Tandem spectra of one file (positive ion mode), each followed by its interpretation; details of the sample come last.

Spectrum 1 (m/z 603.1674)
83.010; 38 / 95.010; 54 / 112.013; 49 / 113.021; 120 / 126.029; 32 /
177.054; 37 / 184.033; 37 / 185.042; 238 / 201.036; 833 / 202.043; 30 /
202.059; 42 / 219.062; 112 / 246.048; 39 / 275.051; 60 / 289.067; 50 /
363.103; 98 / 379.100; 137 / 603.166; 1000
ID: Likely formula C27H32O14 ([M+Na]+, ion C27H32NaO14+). Retention time: 4.6 min.
Peak assignments: 83.010 = C2H4NaO2+ | 95.010 = C3H4NaO2+ | 113.021 = C3H6NaO3+ | 185.042 = C6H10NaO5+ | 201.036 = C6H10NaO6+ | 219.062 = C10H12NaO4+ | 289.067 = C13H14NaO6+ | 379.100 = C16H20NaO9+ | 603.166 = precursor

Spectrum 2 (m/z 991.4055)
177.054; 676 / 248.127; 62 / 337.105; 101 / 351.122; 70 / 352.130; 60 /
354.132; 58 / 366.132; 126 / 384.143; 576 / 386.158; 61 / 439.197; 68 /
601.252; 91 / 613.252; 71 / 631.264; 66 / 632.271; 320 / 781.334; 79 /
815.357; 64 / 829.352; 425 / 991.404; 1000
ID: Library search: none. Formula: undetermined. Neutral losses: C6H10O5 to 829.352. Retention time: 4.5 min.

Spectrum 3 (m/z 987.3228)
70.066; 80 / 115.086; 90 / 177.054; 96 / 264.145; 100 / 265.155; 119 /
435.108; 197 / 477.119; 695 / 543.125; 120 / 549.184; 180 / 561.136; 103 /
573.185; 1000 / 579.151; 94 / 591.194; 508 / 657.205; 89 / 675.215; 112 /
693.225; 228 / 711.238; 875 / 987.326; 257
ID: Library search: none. Formula: undetermined. Fragments with one fitting formula: 115.086 C5H11N2O+, 70.066 C4H8N+. Retention time: 4.5 min.

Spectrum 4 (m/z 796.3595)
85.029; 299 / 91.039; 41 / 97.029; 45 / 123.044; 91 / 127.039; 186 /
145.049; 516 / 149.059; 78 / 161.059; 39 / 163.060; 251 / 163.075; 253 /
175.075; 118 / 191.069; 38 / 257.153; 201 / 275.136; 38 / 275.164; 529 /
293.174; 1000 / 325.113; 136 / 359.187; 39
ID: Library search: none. Formula: undetermined. Fragments with one fitting formula: 123.044 C7H7O2+, 85.029 C4H5O2+. Retention time: 4.7 min.

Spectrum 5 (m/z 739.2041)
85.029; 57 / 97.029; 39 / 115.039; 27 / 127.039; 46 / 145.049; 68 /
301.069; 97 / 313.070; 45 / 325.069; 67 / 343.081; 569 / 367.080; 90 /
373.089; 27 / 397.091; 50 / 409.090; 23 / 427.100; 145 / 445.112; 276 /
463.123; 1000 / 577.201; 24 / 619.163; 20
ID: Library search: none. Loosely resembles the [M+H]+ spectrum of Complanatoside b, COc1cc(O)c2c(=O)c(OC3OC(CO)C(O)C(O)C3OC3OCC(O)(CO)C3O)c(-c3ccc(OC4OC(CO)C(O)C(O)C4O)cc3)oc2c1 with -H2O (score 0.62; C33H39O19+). Candidate ion formulas, none certain: C26H44O22P+ (100% of fragment height); C31H40NaO19+ (100% of fragment height). Fragments with one fitting formula: 85.029 C4H5O2+. Retention time: 4.7 min.

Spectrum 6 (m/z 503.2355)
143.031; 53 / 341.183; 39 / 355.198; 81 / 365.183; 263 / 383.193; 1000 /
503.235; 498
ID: Tentative composition C24H36N2NaO8+. Retention time: 4.7 min.
Peak assignments: 143.031 = C4H8NaO4+ | 355.198 = C19H28N2NaO3+ loss of C5H8O5 | 365.183 = C20H26N2NaO3+ loss of C4H10O5 | 383.193 = C20H28N2NaO4+ loss of C4H8O4 | 503.235 = precursor

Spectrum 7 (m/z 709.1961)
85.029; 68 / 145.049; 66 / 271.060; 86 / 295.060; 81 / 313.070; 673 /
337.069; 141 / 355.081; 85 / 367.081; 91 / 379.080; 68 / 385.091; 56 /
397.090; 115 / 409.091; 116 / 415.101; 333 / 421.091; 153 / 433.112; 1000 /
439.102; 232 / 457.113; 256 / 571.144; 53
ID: Tentative composition C32H37O18+. Retention time: 4.6 min.
Peak assignments: 85.029 = C4H5O2+ | 145.049 = C6H9O4+ | 271.060 = C15H11O5+ | 295.060 = C17H11O5+ | 313.070 = C17H13O6+ | 355.081 = C19H15O7+ | 367.081 = C20H15O7+ | 379.080 = C21H15O7+ | 385.091 = C20H17O8+ | 409.091 = C22H17O8+ | 415.101 = C21H19O9+ | 421.091 = C23H17O8+ | 433.112 = C21H21O10+ | 439.102 = C23H19O9+ | 457.113 = C23H21O10+ | 571.144 = C28H27O13+ loss of C4H10O5

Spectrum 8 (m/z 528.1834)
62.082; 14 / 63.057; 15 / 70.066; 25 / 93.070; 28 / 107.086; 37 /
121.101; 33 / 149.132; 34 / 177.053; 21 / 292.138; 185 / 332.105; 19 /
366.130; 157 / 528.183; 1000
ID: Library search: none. Candidate ion formulas, none certain: C25H31NNaO10+ (89% of fragment height). Neutral losses: C6H10O5 to 366.130. Fragments with one fitting formula: 149.132 C11H17+, 121.101 C9H13+, 107.086 C8H11+, 93.070 C7H9+, 70.066 C4H8N+. Retention time: 4.6 min.

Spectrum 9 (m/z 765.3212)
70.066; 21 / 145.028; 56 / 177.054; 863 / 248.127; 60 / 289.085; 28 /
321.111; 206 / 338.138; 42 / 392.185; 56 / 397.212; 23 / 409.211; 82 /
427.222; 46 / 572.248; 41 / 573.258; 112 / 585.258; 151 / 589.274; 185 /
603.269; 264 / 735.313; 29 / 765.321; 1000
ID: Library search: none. Formula: undetermined. Neutral losses: C6H10O5 to 603.269, C6H12O6 to 585.258. Retention time: 4.3 min.

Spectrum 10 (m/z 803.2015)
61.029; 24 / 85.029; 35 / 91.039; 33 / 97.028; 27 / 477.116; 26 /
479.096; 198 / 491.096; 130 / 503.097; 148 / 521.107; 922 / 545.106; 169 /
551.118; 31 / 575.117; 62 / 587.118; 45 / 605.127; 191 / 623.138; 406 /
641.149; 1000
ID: Likely formula C37H38O20 ([M+H]+, ion C37H39O20+). Class: Flavonoids. A better scan would help confirm this. Retention time: 4.7 min.
Structure candidates for C37H38O20 [M+H]+, most likely first: COc1cc(C=CC(=O)OCC2OC(OC3C(Oc4c(-c5ccc(O)c(O)c5)oc5cc(O)cc(O)c5c4=O)OC(CO)C(O)C3O)C(O)C(O)C2O)ccc1O (0.14) | COc1cc(C=CC(=O)OCC2OC(Oc3c(-c4ccc(O)c(O)c4)oc4cc(O)cc(O)c4c3=O)C(OC3OC(CO)C(O)C(O)C3O)C(O)C2O)ccc1O (0.11) | COc1cc(C=CC(=O)OC2C(Oc3c(-c4ccc(O)c(O)c4)oc4cc(OC5OC(CO)C(O)C(O)C5O)cc(O)c4c3=O)OC(CO)C(O)C2O)ccc1O (0.03) | none of these (0.72)
Peak assignments: 479.096 = C25H19O10+ | 491.096 = C26H19O10+ | 503.097 = C27H19O10+ | 521.107 = C27H21O11+ | 545.106 = C29H21O11+ | 575.117 = C30H23O12+ | 605.127 = C31H25O13+ loss of C6H14O7 | 623.138 = C31H27O14+ loss of C6H12O6 | 641.149 = C31H29O15+ loss of C6H10O5

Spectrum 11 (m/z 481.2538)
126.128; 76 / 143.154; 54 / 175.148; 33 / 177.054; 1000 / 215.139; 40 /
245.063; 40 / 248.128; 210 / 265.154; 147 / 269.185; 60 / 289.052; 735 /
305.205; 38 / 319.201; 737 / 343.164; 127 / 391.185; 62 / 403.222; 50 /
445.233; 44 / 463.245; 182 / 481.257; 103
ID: Tentative composition C24H37N2O8+. Retention time: 4.8 min.
Peak assignments: 126.128 = C8H16N+ | 143.154 = C8H19N2+ | 177.054 = C10H9O3+ | 248.128 = C14H18NO3+ | 265.154 = C14H21N2O3+ | 319.201 = C18H27N2O3+ loss of C6H10O5 | 343.164 = C16H25NO7+• | 391.185 = C20H27N2O6+ loss of C4H10O2 | 403.222 = C22H31N2O5+ loss of C2H6O3 | 445.233 = C24H33N2O6+ loss of 2 H2O | 463.245 = C24H35N2O7+ loss of H2O | 481.257 = precursor

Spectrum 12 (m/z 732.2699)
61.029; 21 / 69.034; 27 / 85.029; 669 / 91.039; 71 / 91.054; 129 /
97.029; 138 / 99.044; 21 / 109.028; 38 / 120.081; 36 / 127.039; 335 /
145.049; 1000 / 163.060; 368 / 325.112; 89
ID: Tentative composition C32H46NO18+. Retention time: 4.8 min.
Peak assignments: 85.029 = C4H5O2+ | 91.039 = C3H7O3+ | 91.054 = C7H7+ | 97.029 = C5H5O2+ | 127.039 = C6H7O3+ | 145.049 = C6H9O4+ | 163.060 = C6H11O5+ | 325.112 = C12H21O10+

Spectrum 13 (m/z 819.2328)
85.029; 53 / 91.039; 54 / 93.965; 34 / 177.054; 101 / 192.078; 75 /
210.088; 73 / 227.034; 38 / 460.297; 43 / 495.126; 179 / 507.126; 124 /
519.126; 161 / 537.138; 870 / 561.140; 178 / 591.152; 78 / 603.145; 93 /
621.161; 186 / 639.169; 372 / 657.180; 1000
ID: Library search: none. Formula: undetermined. Neutral losses: C6H10O5 to 657.180, C6H12O6 to 639.169, C12H20O10 to 495.126. Fragments with one fitting formula: 91.039 C3H7O3+, 85.029 C4H5O2+. Retention time: 4.8 min.

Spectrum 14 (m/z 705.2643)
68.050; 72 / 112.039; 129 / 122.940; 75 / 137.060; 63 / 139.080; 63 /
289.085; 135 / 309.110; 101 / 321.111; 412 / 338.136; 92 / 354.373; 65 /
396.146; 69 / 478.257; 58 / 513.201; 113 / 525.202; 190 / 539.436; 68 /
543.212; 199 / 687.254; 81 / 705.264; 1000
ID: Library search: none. Candidate ion formulas, none certain: C37H41N2O12+ (76% of fragment height). Top candidate: [M+H]+ of C37H40N2O12. Under C37H41N2O12+: fragments: 687.254 C37H39N2O11+, 543.212 C31H31N2O7+, 525.202 C31H29N2O6+, 513.201 C30H29N2O6+, 478.257 C29H36NO5+, 396.146 C22H22NO6+, 321.111 C20H17O4+, 309.110 C14H17N2O6+, 289.085 C19H13O3+, 137.060 C8H9O2+, 112.039 C5H6NO2+, 68.050 C4H6N+. Neutral losses: H2O to 687.254, C6H10O5 to 543.212, C6H12O6 to 525.202. Retention time: 4.5 min.

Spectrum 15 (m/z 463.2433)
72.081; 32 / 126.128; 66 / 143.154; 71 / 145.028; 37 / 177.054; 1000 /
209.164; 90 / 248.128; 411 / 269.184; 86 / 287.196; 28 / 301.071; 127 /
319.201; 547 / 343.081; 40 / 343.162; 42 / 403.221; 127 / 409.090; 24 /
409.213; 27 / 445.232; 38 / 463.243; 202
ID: Tentative composition C24H35N2O7+. Retention time: 4.7 min.
Peak assignments: 126.128 = C8H16N+ | 143.154 = C8H19N2+ | 177.054 = C10H9O3+ | 209.164 = C12H21N2O+ | 248.128 = C14H18NO3+ | 319.201 = C18H27N2O3+ loss of C6H8O4 | 403.221 = C22H31N2O5+ loss of C2H4O2 | 463.243 = precursor

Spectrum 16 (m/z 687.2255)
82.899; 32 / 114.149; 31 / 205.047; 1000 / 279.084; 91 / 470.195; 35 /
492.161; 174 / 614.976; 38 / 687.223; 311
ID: Tentative composition C32H40NaO15+. Retention time: 4.5 min.
Peak assignments: 205.047 = C9H10NaO4+ | 279.084 = C12H16NaO6+ | 687.223 = precursor

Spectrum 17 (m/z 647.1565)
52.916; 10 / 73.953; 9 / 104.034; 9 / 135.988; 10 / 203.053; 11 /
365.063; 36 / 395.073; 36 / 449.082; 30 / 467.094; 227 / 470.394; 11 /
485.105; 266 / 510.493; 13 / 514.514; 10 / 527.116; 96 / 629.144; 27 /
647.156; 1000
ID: Likely formula C28H32O16 ([M+Na]+, ion C28H32NaO16+). Retention time: 4.2 min.
Structure candidates for C28H32O16 [M+Na]+, most likely first: 7-O-glucosylisoscoparin, COc1cc(-c2cc(=O)c3c(O)c(C4OC(CO)C(O)C(O)C4O)c(OC4OC(CO)C(O)C(O)C4O)cc3o2)ccc1O (0.10) | Isoscoparin 2''-O-glucoside, COc1cc(-c2cc(=O)c3c(O)c(C4OC(CO)C(O)C(O)C4OC4OC(CO)C(O)C(O)C4O)c(O)cc3o2)ccc1O (0.03) | none of these (0.87)
Peak assignments: 203.053 = C6H12NaO6+ | 365.063 = C18H14NaO7+ | 395.073 = C19H16NaO8+ | 467.094 = C22H20NaO10+ loss of C6H12O6 | 485.105 = C22H22NaO11+ loss of C6H10O5 | 527.116 = C24H24NaO12+ loss of C4H8O4 | 647.156 = precursor

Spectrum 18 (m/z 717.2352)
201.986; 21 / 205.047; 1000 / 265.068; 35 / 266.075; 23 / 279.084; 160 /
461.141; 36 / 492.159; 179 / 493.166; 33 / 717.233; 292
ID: Tentative composition C33H42NaO16+. A better scan would help confirm this. Retention time: 4.5 min.
Peak assignments: 205.047 = C9H10NaO4+ | 279.084 = C12H16NaO6+ | 492.159 = C22H29NaO11+• | 717.233 = precursor

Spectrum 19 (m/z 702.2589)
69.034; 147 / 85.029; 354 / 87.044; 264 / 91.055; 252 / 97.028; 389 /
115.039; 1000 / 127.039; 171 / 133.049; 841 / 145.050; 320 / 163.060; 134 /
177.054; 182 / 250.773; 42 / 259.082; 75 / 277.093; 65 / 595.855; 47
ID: Tentative composition C31H44NO17+. A better scan would help confirm this. Retention time: 4.7 min.
Peak assignments: 69.034 = C4H5O+ | 85.029 = C4H5O2+ | 87.044 = C4H7O2+ | 91.055 = C7H7+ | 97.028 = C5H5O2+ | 115.039 = C5H7O3+ | 127.039 = C6H7O3+ | 133.049 = C5H9O4+ | 145.050 = C6H9O4+ | 163.060 = C6H11O5+ | 177.054 = C10H9O3+ | 259.082 = C11H15O7+ | 277.093 = C11H17O8+

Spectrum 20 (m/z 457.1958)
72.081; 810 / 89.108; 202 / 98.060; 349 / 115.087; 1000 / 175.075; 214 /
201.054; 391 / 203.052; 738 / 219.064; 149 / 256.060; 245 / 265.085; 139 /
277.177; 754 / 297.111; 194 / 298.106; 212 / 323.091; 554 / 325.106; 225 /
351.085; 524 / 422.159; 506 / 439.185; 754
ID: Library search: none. Candidate ion formulas, none certain: C22H30N2NaO7+ (94% of fragment height); C19H30ClN6O5+ (100% of fragment height). Neutral losses: H2O to 439.185, H2O + NH3 to 422.159. Fragments with one fitting formula: 115.087 C5H11N2O+, 98.060 C5H8NO+, 89.108 C4H13N2+, 72.081 C4H10N+. Retention time: 4.2 min.

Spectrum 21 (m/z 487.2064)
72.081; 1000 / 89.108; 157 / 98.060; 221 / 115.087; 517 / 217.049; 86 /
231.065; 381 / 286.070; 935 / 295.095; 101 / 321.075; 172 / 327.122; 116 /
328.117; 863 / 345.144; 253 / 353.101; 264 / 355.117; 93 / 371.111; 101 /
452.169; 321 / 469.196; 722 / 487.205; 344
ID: Tentative composition C25H31N2O8+. A better scan would help confirm this. Retention time: 4.3 min.
Peak assignments: 72.081 = C4H10N+ | 89.108 = C4H13N2+ | 98.060 = C5H8NO+ | 115.087 = C5H11N2O+ | 231.065 = C13H11O4+ | 286.070 = C15H12NO5+ | 327.122 = C19H19O5+ loss of C6H12N2O3 | 328.117 = C18H18NO5+ loss of C7H13NO3 | 345.144 = C18H21N2O5+ loss of C7H10O3 | 353.101 = C20H17O6+ loss of C5H14N2O2 | 355.117 = C20H19O6+ loss of C5H12N2O2 | 371.111 = C20H19O7+ loss of C5H12N2O | 452.169 = C25H26NO7+ loss of H2O + NH3 | 469.196 = C25H29N2O7+ loss of H2O | 487.205 = precursor

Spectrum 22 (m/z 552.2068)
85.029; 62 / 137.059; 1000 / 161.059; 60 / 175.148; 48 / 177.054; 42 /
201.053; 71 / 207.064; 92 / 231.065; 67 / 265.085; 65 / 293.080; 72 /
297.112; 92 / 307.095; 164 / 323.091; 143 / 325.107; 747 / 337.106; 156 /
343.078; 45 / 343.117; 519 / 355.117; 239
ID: Tentatively Aegineoside, COc1cc(C2Oc3c(OC)cc(C=CC(=O)O)cc3C2CO)ccc1OC1OC(CO)C(O)C(O)C1O or a related isomer (C26H30O12, [M+NH4]+). Class: 2-arylbenzofuran flavonoids. Retention time: 4.5 min.
Peak assignments: 85.029 = C4H5O2+ | 137.059 = C8H9O2+ | 161.059 = C10H9O2+ | 175.148 = C13H19+ | 177.054 = C10H9O3+ | 207.064 = C11H11O4+ | 231.065 = C13H11O4+ | 265.085 = C17H13O3+ | 293.080 = C18H13O4+ | 297.112 = C18H17O4+ | 325.107 = C19H17O5+ | 343.117 = C19H19O6+ | 355.117 = C20H19O6+ loss of C6H15NO6

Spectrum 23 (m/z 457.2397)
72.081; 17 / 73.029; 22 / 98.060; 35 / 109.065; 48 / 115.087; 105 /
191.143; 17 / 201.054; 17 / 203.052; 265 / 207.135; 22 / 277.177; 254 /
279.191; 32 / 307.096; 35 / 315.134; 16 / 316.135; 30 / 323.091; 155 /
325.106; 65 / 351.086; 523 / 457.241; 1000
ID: The ion is C21H38NaO9+. A better scan would help confirm this. Retention time: 4.4 min.

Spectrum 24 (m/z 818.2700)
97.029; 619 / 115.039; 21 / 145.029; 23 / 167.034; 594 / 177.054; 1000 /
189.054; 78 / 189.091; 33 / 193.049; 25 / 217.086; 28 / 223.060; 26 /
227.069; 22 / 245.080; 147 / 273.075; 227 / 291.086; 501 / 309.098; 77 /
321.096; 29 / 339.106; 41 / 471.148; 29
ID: Tentative composition C35H48NO21+. Retention time: 4.3 min.
Peak assignments: 97.029 = C5H5O2+ | 167.034 = C8H7O4+ | 177.054 = C10H9O3+ | 189.054 = C11H9O3+ | 245.080 = C14H13O4+ | 273.075 = C15H13O5+ | 291.086 = C15H15O6+ | 309.098 = C15H17O7+ | 339.106 = C16H19O8+

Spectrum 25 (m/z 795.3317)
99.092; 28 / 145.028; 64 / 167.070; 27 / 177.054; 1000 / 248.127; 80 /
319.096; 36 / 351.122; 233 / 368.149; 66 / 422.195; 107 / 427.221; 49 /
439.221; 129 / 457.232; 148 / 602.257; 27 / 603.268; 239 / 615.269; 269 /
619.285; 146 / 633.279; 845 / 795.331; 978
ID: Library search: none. Formula: undetermined. Neutral losses: C6H10O5 to 633.279, C6H12O6 to 615.269. Retention time: 4.3 min.

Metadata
Species: Celtis occidentalis
Instrument: Orbitrap Fusion
Run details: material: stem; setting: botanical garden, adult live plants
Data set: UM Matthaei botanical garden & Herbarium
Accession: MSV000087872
